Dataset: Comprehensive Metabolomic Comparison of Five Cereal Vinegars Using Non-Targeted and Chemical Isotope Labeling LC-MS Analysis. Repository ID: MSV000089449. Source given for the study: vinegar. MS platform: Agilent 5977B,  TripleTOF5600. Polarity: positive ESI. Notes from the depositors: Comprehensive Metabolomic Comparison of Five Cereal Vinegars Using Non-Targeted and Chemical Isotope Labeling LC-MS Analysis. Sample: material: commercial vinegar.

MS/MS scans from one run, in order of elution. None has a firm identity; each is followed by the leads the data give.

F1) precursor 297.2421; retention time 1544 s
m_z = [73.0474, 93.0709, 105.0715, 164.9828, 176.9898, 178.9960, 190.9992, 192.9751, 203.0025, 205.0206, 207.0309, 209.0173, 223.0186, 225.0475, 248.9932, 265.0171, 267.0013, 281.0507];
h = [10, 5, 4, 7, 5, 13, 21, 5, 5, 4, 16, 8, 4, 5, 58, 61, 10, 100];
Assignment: Reads as siloxane background ion. Estimated probability 0.95.

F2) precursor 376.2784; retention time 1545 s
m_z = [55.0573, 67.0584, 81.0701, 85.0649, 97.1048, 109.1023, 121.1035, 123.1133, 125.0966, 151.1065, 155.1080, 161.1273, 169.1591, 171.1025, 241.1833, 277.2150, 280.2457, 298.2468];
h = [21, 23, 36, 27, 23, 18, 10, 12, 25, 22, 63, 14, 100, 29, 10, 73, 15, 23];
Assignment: Fragments with one fitting formula: 171.1025 C9H15O3+, 155.1080 C9H15O2+, 109.1023 C8H13+, 81.0701 C6H9+.

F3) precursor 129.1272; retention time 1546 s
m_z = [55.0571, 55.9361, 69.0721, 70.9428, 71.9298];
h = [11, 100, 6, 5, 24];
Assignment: C8H17O+; most likely C8H16O as [M+H]+. No structure assigned. Much of the strong signal is not assigned to this ion.
